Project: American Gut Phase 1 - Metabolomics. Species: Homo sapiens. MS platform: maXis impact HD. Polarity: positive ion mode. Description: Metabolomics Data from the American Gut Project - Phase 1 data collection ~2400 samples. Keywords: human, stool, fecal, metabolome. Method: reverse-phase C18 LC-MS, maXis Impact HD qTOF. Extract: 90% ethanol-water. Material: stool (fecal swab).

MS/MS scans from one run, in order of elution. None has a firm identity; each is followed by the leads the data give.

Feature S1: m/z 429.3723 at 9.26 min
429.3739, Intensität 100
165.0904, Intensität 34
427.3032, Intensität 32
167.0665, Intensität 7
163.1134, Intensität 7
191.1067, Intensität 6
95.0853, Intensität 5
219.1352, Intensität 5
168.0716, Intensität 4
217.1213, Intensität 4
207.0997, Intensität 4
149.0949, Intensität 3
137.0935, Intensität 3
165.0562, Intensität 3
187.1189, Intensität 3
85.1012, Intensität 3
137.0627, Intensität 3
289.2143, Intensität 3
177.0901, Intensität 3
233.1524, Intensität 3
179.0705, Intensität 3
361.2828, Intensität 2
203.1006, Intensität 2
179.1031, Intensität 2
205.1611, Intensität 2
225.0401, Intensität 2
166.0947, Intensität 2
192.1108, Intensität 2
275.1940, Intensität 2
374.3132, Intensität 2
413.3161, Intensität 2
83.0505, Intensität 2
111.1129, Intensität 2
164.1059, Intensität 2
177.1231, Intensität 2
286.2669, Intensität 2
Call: Ion formula C29H49O2+; adduct and structure open.

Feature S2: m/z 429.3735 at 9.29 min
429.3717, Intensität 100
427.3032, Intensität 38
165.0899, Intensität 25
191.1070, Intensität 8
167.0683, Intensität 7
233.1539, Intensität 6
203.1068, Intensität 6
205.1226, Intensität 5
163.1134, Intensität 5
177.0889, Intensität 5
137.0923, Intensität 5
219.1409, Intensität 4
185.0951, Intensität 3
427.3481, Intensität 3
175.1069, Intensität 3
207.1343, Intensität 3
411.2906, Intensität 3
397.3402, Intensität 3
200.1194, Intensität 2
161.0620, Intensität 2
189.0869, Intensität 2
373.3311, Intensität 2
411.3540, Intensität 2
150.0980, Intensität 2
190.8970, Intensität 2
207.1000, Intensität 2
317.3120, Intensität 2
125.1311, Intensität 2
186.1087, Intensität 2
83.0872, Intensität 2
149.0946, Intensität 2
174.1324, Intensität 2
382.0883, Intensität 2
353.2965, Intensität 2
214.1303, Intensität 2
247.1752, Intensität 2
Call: Ion formula C29H49O2+; adduct and structure open. This scan alone may not settle the call.

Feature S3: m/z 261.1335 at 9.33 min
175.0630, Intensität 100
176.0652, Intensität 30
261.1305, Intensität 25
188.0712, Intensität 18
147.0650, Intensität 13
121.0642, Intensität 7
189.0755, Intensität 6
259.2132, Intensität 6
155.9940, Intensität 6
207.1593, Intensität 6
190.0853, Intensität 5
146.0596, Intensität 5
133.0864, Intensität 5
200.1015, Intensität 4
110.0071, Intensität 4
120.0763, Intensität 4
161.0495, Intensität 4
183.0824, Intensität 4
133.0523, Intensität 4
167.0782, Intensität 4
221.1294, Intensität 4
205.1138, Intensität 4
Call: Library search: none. Formula: undetermined. Small ions: 147.0650 C6H11O4+.

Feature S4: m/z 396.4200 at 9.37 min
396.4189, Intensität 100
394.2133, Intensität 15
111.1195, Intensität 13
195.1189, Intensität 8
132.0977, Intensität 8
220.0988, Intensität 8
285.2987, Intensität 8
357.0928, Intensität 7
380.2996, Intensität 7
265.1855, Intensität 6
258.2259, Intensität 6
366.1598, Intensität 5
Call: Tentative composition C26H54NO+. This scan alone may not settle the call.

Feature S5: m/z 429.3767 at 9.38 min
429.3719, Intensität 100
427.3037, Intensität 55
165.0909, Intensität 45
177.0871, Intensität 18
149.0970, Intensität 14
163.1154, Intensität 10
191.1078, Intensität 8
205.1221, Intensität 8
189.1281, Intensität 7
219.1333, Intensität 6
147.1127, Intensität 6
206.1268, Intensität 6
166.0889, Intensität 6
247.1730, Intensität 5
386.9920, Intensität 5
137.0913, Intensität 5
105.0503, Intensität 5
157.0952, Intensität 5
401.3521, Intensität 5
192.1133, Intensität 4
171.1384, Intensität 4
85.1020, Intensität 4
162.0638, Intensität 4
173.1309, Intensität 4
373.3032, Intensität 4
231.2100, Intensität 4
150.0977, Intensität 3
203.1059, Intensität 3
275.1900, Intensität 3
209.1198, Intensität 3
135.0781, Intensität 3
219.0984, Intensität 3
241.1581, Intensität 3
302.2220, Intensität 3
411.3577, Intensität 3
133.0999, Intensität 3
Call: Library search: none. Formula: undetermined. Small ions: 165.0909 C10H13O2+, 147.1127 C6H15N2O2+.

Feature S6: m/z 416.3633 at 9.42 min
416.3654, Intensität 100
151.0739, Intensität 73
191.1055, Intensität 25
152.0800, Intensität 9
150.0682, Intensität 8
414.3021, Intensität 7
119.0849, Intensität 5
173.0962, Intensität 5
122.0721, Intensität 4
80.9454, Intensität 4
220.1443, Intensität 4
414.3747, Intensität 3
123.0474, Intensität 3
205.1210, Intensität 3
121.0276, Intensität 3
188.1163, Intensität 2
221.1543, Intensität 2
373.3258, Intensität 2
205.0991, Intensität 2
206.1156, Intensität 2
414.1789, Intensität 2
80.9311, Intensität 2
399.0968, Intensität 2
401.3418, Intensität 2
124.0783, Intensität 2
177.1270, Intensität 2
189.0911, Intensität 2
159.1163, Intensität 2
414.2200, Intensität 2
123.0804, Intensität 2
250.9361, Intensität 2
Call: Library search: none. Ranked ion formulas (unconfirmed): C26H46N3O+ (49% of fragment height). Small ions: 119.0849 C9H11+.

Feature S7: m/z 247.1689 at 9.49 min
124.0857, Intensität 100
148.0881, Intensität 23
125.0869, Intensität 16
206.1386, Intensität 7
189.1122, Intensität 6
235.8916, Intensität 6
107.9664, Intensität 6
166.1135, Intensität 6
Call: Tentative composition C16H23O2+. This scan alone may not settle the call. Much of the strong signal is not assigned to this ion.

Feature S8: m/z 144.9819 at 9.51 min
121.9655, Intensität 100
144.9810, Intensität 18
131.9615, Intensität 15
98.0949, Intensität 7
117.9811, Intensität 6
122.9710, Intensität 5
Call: Likely inorganic or metal-containing ion.

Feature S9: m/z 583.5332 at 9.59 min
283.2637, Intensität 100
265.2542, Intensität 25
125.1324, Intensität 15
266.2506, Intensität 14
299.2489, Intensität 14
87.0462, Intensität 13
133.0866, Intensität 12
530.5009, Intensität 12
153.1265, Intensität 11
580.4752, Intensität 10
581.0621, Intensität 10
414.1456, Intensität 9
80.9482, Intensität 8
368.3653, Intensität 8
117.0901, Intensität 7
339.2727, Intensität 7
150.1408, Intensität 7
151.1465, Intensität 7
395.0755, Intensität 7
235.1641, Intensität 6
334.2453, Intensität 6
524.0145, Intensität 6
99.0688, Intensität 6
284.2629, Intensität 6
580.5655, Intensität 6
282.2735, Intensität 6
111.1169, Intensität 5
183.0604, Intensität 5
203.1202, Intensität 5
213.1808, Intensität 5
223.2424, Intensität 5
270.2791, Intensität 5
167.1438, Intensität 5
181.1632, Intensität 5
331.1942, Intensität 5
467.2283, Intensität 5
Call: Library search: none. Formula: undetermined. Small ions: 125.1324 C9H17+, 111.1169 C8H15+.

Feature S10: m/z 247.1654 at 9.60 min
124.0860, Intensität 100 (C6H10N3+)
247.1663, Intensität 26 (C12H19N6+ (precursor))
125.0904, Intensität 23
165.1109, Intensität 13
148.0865, Intensität 10 (C8H10N3+)
228.1953, Intensität 7
169.1196, Intensität 6 (C6H13N6+)
207.1504, Intensität 6
84.0624, Intensität 6
80.9444, Intensität 5
Call: Tentative composition C12H19N6+. This scan alone may not settle the call.

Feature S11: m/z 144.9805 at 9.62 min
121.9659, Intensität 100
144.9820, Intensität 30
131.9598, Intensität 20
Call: Likely inorganic or metal-containing ion.

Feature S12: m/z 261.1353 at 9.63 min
175.0632, Intensität 100 (C10H9NO2+•)
147.0655, Intensität 22 (C7H7N4+)
176.0655, Intensität 19
188.0694, Intensität 11 (C11H10NO2+)
146.8827, Intensität 7
189.0804, Intensität 6
90.9813, Intensität 6
217.0915, Intensität 6
174.0560, Intensität 5
187.0489, Intensität 5 (C10H7N2O2+)
148.0682, Intensität 5
128.0513, Intensität 4
211.1749, Intensität 4
182.1736, Intensität 4
177.0607, Intensität 4
160.0749, Intensität 3
Call: Tentatively Diaveridine, COc1ccc(Cc2cnc(N)nc2N)cc1OC (C13H16N4O2, [M+H]+). This scan alone may not settle the call.
Chance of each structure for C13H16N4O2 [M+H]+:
  Diaveridine, COc1ccc(Cc2cnc(N)nc2N)cc1OC: 58%
  other: 42%

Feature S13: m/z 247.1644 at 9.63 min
124.0870, Intensität 100
165.1090, Intensität 10
206.1387, Intensität 10 (C9H20NO4+)
247.1666, Intensität 9 (C11H23N2O4+ (precursor))
134.0171, Intensität 8
85.0273, Intensität 7 (C4H5O2+)
189.1196, Intensität 5
137.0312, Intensität 5
148.0831, Intensität 5
175.0569, Intensität 4
107.0602, Intensität 4 (C6H7N2+)
Call: Tentative composition C11H23N2O4+. This scan alone may not settle the call.

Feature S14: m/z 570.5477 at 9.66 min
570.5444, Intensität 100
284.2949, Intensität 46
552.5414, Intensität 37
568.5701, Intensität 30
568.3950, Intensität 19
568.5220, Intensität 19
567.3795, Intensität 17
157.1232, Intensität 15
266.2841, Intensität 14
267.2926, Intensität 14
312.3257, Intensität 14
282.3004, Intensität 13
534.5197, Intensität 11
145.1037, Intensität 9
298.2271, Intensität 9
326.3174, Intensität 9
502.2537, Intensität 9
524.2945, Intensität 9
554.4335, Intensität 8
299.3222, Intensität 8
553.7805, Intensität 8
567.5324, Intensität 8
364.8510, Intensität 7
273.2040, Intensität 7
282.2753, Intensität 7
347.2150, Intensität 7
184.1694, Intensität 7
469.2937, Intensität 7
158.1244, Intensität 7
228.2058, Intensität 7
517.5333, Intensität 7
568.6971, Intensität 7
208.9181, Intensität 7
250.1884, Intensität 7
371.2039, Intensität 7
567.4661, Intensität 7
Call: Ion formula C35H72NO4+; adduct and structure open. This scan alone may not settle the call.

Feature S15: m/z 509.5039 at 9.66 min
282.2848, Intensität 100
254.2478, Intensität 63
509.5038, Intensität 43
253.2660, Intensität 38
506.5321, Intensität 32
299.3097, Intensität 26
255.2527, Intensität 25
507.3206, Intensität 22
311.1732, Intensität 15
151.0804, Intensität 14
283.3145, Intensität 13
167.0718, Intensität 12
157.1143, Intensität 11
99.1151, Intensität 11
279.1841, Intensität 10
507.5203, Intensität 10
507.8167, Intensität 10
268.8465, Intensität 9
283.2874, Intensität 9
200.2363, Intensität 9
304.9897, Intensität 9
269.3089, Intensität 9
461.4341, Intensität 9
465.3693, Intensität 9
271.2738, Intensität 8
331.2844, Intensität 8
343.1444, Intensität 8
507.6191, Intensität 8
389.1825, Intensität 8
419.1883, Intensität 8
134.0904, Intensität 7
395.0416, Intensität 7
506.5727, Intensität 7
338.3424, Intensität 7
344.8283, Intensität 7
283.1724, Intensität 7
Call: Tentative composition C32H65N2O2+. This scan alone may not settle the call. Much of the strong signal is not assigned to this ion.

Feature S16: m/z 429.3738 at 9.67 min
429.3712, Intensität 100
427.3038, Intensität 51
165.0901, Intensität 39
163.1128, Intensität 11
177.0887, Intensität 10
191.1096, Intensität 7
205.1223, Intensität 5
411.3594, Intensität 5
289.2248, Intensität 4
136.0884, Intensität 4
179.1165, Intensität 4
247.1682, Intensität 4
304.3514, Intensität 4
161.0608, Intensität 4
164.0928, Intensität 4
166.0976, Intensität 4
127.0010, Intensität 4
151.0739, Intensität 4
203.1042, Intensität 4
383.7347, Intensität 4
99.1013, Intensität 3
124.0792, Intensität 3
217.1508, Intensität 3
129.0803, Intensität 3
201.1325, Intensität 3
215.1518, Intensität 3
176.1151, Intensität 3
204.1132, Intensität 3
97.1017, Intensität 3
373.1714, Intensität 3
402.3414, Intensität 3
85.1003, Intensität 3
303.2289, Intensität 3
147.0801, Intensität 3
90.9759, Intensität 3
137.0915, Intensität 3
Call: Tentative composition C29H49O2+.
